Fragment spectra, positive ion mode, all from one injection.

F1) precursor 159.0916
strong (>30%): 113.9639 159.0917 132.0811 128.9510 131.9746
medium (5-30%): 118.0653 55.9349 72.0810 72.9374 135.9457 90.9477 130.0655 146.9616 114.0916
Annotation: Best ion formula, uncertain: C10H11N2+. Some main peaks are unassigned, so the spectrum may be mixed. tR 1.0 min.

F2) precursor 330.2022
strong (>30%): 86.0965 [C5H12N+] 116.0708 [C5H10NO2+] 72.0811 [C4H10N+] 70.0654 [C4H8N+]
medium (5-30%): 173.0924 [C7H13N2O3+] 187.1445 [C9H19N2O2+] 102.0550 [C4H8NO2+] 84.0809 [C5H10N+] 142.1229 [C8H16NO+] 215.1390 [C10H19N2O3+] 132.1022 [C6H14NO2+] 155.0816 [C7H11N2O2+] 201.0874 [C8H13N2O4+] 214.1189 [C9H16N3O3+]
Annotation: Best ion formula, uncertain: C15H28N3O5+. This scan alone may not settle the call. (p = 0.70). tR 1.0 min.

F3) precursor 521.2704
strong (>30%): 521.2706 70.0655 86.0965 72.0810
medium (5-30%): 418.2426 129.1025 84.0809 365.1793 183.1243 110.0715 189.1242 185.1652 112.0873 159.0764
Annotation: By mass alone: 159.0764 C6H11N2O3+, 129.1025 C6H13N2O+, 112.0873 C5H10N3+, 110.0715 C5H8N3+, 86.0965 C5H12N+, 84.0809 C5H10N+, 72.0810 C4H10N+, 70.0655 C4H8N+. Often a marker: 110.0715 (histidine immonium), 86.0965 (leucine or isoleucine immonium), 84.0809 (lysine or pipecolate immonium); isomers are possible. tR 1.1 min.

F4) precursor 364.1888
strong (>30%): 86.0965 [C5H12N+] 169.1336 [C9H17N2O+] 70.0654 [C4H8N+] 72.0811 [C4H10N+] 217.1370 [C10H21N2OS+] 104.0529 [C4H10NS+]
medium (5-30%): 84.0809 [C5H10N+] 129.1024 [C6H13N2O+] 187.1083 [C8H15N2O3+] 56.0500 [C3H6N+] 150.0586 [C5H12NO2S+] 215.1027 [C9H15N2O4+] 245.1315 [C11H21N2O2S+] 233.0949 [C9H17N2O3S+]
Annotation: [M+H]+ of C15H29N3O5S; a weak lead is Leu-Thr-Met, CSCCC(NC(=O)C(NC(=O)C(N)CC(C)C)C(C)O)C(=O)O or something close to it. (p = 0.51). tR 1.1 min.

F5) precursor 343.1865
strong (>30%): 343.1876 [C17H23N6O2+ (precursor)] 155.0816 [C7H11N2O2+] 136.0761 [C8H10NO+] 284.1393 [C16H18N3O2+ loss of CH5N3] 70.0655 [C4H8N+] 127.0868 [C6H11N2O+] 86.0965 [C5H12N+] 130.0654 [C9H8N+]
medium (5-30%): 72.0811 [C4H10N+] 326.1611 [C17H20N5O2+ loss of NH3] 153.0660 [C7H9N2O2+] 84.0809 [C5H10N+] 285.1430 170.0600 [C11H8NO+]
Annotation: Best ion formula, uncertain: C17H23N6O2+. (p = 0.66). tR 1.1 min.
Possible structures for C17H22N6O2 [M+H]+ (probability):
NC(N)=NCCCC1NC(=O)C(Cc2c[nH]c3ccccc23)NC1=O 0.35
other 0.65

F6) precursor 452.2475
strong (>30%): 452.2472 [C19H35N5NaO6+ (precursor)] 86.0965 [C5H12N+]
medium (5-30%): 211.1055 [C8H16N2NaO3+] 324.1895 [C14H27N3NaO4+] 70.0655 [C4H8N+] 136.0758 [C8H10NO+] 278.1838 [C13H25N3NaO2+] 288.2028 [C12H26N5O3+] 84.0809 [C5H10N+] 129.1026 [C6H13N2O+] 407.2269 [C18H32N4NaO5+ loss of CH3NO] 72.0811 [C4H10N+] 253.1652 151.0481 [C5H8N2NaO2+]
Annotation: Ion C19H35N5NaO6+, likely [M+Na]+ of C19H35N5O6; structure open. (p = 0.89). tR 1.1 min.

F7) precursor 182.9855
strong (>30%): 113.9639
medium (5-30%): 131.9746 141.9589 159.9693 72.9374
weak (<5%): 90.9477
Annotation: Likely inorganic or metal-containing ion. (p = 0.80). tR 1.1 min.

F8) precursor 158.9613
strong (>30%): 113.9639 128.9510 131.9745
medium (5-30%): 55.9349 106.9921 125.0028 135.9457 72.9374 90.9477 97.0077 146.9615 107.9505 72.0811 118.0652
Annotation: Likely inorganic or metal-containing ion. (p = 0.80). tR 1.1 min.

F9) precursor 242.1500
strong (>30%): 197.1290 [C10H17N2O2+ loss of CH3NO] 86.0965 [C5H12N+] 225.1234 [C11H17N2O3+ loss of NH3] 129.0661 [C5H9N2O2+] 84.0445 [C4H6NO+]
medium (5-30%): 121.0650 [C8H9O+] 198.1325 226.1271 69.0702 [C5H9+]
weak (<5%): 169.1336 [C9H17N2O+ loss of C2H3NO2] 84.0809 [C5H10N+] 123.0919 [C7H11N2+] 141.0662 87.0999
Annotation: [M+H]+ of C11H19N3O3; a weak lead is CC(C)CC1NC(=O)C(CCC(N)=O)NC1=O or something close to it. Likely class: Carboxylic acids and derivatives. (p = 0.63). tR 1.1 min.
Possible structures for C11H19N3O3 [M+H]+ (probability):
CC(C)CC1NC(=O)C(CCC(N)=O)NC1=O 0.63
3-(5-butan-2-yl-3,6-dioxopiperazin-2-yl)propanamide, CCC(C)C1NC(=O)C(CCC(N)=O)NC1=O (in silico) 0.03
other 0.34

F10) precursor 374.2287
strong (>30%): 86.0965 [C5H12N+] 199.1810 [C11H23N2O+]
medium (5-30%): 227.1755 [C12H23N2O2+] 72.0811 [C4H10N+] 147.0767 [C5H11N2O3+] 87.0999 148.0608 [C5H10NO4+] 130.0502 [C5H8NO3+] 261.1445 [C11H21N2O5+] 70.0655 [C4H8N+]
weak (<5%): 200.1845 129.1025
Annotation: [M+H]+ of C17H31N3O6; a weak lead is Ile-Ile-Glu, CCC(C)C(N)C(=O)NC(C(=O)NC(CCC(=O)O)C(=O)O)C(C)CC or something close to it. (p = 0.51). tR 1.1 min.
Possible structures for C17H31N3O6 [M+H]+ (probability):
Ile-Ile-Glu, CCC(C)C(N)C(=O)NC(C(=O)NC(CCC(=O)O)C(=O)O)C(C)CC 0.16
Leu-Leu-Glu, CC(C)CC(N)C(=O)NC(CC(C)C)C(=O)NC(CCC(=O)O)C(=O)O 0.10
Ile-Leu-Glu, CCC(C)C(N)C(=O)NC(CC(C)C)C(=O)NC(CCC(=O)O)C(=O)O 0.07
Leu-Ile-Glu, CCC(C)C(NC(=O)C(N)CC(C)C)C(=O)NC(CCC(=O)O)C(=O)O 0.05
other 0.62

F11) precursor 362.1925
strong (>30%): 203.1031 [C8H15N2O4+] 231.0975 [C9H15N2O5+] 140.0709 [C7H10NO2+] 86.0965 [C5H12N+] 74.0603 [C3H8NO+]
medium (5-30%): 185.0924 [C8H13N2O3+] 168.0657 [C8H10NO3+] 132.1022 [C6H14NO2+] 84.0445 [C4H6NO+] 243.1339 [C11H19N2O4+] 101.0711 [C4H9N2O+] 70.0655 [C4H8N+] 102.0551 [C4H8NO2+] 72.0811 [C4H10N+]
Annotation: [M+H]+ of C15H27N3O7; a weak lead is Thr-Glu-Ile, CCC(C)C(NC(=O)C(CCC(=O)O)NC(=O)C(N)C(C)O)C(=O)O or something close to it. Likely class: Polypeptides. (p = 0.51). tR 1.1 min.
Possible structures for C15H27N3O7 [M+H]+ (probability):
Thr-Glu-Leu, CC(C)CC(NC(=O)C(CCC(=O)O)NC(=O)C(N)C(C)O)C(=O)O 0.25
Thr-Glu-Ile, CCC(C)C(NC(=O)C(CCC(=O)O)NC(=O)C(N)C(C)O)C(=O)O 0.09
other 0.66

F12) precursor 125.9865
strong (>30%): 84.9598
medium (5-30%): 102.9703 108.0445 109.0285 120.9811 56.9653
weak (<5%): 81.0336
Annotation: Probably not a sample metabolite as such: calcium adduct ion, CaC3H4NO2+. (p = 0.65). tR 1.1 min.

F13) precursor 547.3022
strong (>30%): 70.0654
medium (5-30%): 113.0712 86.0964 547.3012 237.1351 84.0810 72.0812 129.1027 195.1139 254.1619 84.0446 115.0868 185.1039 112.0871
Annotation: By mass alone: 129.1027 C6H13N2O+, 115.0868 C5H11N2O+, 113.0712 C5H9N2O+, 112.0871 C5H10N3+, 86.0964 C5H12N+, 84.0810 C5H10N+, 84.0446 C4H6NO+, 72.0812 C4H10N+, 70.0654 C4H8N+. Often a marker: 86.0964 (leucine or isoleucine immonium), 70.0654 (proline immonium); isomers are possible. tR 1.2 min.

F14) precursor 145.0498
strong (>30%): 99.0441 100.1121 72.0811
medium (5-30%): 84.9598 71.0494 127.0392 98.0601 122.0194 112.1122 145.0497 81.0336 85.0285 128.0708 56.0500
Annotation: The ion is C6H9O4+. Some main peaks are unassigned, so the spectrum may be mixed. tR 1.2 min.

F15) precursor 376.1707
strong (>30%): 86.0965 [C5H12N+] 217.0819 [C8H13N2O5+] 72.0811 [C4H10N+] 102.0550 [C4H8NO2+] 245.0768 [C9H13N2O6+] 84.0445 [C4H6NO+] 70.0654 [C4H8N+] 132.1022 [C6H14NO2+]
medium (5-30%): 182.0451 [C8H8NO4+] 129.1024 [C6H13N2O+] 87.0999 130.0500 [C5H8NO3+] 155.0815 [C7H11N2O2+] 84.0809 [C5H10N+]
Annotation: Best ion formula, uncertain: C15H26N3O8+. (p = 0.54). tR 1.2 min.

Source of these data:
Organism or sample type: Enterococcus faecalis
MS platform: Q Exactive
Preparation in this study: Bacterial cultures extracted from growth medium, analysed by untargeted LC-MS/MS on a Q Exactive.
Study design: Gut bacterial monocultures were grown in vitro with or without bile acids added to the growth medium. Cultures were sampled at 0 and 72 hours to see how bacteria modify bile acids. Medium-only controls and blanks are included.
Treatment: bile acids added
Material: bacterial culture
Time: 72 h
Strain: G000007785 | Enterococcus faecalis SF19
Dataset: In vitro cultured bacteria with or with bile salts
Keywords: Bile acids, Mono-culture
